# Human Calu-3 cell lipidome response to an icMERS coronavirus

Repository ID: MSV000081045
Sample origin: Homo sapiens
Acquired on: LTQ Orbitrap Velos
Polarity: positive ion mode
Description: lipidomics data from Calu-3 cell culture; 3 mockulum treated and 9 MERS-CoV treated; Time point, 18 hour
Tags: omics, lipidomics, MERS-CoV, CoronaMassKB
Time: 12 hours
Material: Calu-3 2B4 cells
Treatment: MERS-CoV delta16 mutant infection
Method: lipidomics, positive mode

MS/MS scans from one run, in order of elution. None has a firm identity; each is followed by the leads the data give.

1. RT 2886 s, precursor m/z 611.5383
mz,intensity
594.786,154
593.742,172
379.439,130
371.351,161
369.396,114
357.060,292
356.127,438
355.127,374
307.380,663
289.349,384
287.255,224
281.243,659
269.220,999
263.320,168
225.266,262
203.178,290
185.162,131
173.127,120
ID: Ion formula probably C41H71O3+. Much of the strong signal is not assigned to this ion.

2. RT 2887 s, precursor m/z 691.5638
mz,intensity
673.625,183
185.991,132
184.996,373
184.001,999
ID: Reads as inorganic or metal-containing ion. This scan alone may not settle the call. (p = 0.73)

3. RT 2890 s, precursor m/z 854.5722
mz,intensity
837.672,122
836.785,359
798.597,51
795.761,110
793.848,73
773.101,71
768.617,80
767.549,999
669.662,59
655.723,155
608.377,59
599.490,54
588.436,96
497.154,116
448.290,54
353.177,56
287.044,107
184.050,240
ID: Ion formula probably C43H85NO13P+. This scan alone may not settle the call.

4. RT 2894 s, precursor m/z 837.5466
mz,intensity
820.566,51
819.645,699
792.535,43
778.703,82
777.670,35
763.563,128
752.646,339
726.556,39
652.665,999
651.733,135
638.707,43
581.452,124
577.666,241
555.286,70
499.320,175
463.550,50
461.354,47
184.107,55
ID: Ion formula probably C43H82O13P+. This ion alone may not settle the call. Much of the strong signal is not assigned to this ion.

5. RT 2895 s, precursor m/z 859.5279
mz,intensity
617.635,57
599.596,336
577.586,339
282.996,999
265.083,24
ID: Ion formula probably C43H81NaO13P+. This scan alone may not settle the call.

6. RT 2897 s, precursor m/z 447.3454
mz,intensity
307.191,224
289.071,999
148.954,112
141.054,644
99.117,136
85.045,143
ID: Ion formula probably C28H47O4+. This scan alone may not settle the call. Much of the strong signal is not assigned to this ion.

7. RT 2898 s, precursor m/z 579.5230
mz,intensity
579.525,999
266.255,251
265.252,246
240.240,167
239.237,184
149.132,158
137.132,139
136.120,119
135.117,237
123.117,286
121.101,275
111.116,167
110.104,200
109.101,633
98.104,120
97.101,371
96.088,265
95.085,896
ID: By mass alone: 123.117 C9H15+, 121.101 C9H13+, 109.101 C8H13+, 97.101 C7H13+, 95.085 C7H11+. Ranked ion formulas (unconfirmed): C39H67N2O+ 0.15.

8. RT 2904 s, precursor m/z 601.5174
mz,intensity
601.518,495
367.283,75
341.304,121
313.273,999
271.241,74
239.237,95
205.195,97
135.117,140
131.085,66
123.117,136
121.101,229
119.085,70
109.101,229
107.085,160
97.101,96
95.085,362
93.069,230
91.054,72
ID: Ion formula probably C39H69O4+.

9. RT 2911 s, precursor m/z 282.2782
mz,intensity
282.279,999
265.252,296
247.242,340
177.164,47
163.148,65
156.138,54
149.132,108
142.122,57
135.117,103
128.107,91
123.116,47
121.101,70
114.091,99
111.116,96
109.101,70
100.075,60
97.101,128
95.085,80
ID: Losses from the precursor: NH3 to 265.252, H2O + NH3 to 247.242. A weak lead: FA 18:1 amide, C18H35NO, [M+H]+. (p = 0.61)

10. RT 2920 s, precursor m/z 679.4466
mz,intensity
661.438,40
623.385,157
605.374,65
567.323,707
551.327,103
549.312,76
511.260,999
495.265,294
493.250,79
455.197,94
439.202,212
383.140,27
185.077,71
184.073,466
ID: Losses from the precursor: C4H8 to 623.385. Ranked ion formulas (unconfirmed): C42H64O5P+ 0.52. The first would be C42H63O5P as [M+H]+.

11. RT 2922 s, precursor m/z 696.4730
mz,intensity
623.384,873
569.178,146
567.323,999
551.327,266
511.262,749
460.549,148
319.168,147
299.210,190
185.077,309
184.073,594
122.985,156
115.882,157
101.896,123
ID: Ion formula probably C42H67NO5P+. This scan alone may not settle the call. (p = 0.69)

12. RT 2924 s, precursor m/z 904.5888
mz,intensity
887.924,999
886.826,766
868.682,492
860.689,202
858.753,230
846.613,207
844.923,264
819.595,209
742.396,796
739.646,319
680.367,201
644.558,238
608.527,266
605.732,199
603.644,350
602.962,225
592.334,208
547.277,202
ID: Ion formula probably C47H87NO13P+.

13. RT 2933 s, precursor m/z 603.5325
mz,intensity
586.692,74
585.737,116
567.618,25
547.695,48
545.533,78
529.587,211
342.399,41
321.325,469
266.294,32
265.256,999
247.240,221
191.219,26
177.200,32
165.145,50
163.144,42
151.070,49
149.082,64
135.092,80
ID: Ion formula probably C39H71O4+.

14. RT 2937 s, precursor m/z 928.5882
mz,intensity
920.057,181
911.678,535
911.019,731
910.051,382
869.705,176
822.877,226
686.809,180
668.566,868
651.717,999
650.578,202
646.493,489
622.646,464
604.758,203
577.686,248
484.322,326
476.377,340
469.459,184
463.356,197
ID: Ion formula probably C49H87NO13P+.

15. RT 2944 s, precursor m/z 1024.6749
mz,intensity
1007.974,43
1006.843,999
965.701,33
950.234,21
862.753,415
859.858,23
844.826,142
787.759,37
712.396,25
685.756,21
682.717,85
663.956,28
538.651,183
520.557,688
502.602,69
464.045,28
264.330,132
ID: Ion formula probably C52H98NO18+. This scan alone may not settle the call. Much of the strong signal is not assigned to this ion.

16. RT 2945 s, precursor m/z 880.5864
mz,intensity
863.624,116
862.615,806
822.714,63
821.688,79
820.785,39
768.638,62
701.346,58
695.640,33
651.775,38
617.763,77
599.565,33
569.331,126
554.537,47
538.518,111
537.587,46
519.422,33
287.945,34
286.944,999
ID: Likely the lipid PI 36:2 (C45H83O13P, [M+NH4]+). This ion alone may not settle the call. (p = 0.70)

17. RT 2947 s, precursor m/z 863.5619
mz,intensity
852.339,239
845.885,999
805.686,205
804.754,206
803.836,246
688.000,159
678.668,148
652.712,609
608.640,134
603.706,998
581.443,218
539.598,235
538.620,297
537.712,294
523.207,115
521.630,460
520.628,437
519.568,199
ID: Ion formula probably C45H84O13P+. This scan alone may not settle the call. Much of the strong signal is not assigned to this ion.

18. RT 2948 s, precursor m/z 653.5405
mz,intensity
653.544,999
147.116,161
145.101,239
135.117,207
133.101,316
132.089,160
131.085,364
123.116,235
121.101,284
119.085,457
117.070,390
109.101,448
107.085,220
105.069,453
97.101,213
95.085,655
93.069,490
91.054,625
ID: By mass alone: 119.085 C9H11+, 105.069 C8H9+, 95.085 C7H11+, 93.069 C7H9+, 91.054 C7H7+. Often a marker: 91.054 (benzyl or tropylium); isomers are possible.

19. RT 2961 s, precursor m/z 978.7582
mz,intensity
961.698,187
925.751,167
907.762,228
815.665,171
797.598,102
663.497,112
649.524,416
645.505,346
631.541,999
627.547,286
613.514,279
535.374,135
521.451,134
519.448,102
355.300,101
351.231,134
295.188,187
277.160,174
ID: Ion formula probably C57H104NO11+. This scan alone may not settle the call.

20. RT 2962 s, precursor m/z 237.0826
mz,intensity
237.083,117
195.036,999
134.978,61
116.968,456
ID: Probably not a sample metabolite as such: calcium adduct ion, CaC8H21O3S+. (p = 0.93)

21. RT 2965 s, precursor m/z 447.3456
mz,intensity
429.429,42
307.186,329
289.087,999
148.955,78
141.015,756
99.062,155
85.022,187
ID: Ion formula probably C28H47O4+. Much of the strong signal is not assigned to this ion.

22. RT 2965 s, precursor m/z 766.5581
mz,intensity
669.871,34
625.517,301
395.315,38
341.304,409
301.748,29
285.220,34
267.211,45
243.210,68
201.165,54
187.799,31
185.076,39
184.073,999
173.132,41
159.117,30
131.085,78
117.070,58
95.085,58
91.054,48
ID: Ion formula probably C40H81NO10P+. This scan alone may not settle the call. (p = 0.53)

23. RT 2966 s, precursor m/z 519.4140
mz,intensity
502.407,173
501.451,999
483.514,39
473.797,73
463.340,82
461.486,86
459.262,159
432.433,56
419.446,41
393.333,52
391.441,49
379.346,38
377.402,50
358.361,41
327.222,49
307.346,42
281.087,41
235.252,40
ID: Ion formula probably C31H55N2O4+. This scan alone may not settle the call.

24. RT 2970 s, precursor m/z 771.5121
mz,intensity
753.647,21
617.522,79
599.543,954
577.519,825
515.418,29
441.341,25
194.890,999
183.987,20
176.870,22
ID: Ion formula probably C40H77NaO10P+. This scan alone may not settle the call.

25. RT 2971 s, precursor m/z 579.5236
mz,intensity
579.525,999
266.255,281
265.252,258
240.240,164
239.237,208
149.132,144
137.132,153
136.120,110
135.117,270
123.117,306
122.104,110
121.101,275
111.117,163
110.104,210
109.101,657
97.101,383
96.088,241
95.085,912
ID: By mass alone: 123.117 C9H15+, 121.101 C9H13+, 109.101 C8H13+, 97.101 C7H13+, 95.085 C7H11+. Ranked ion formulas (unconfirmed): C39H67N2O+ 0.09.
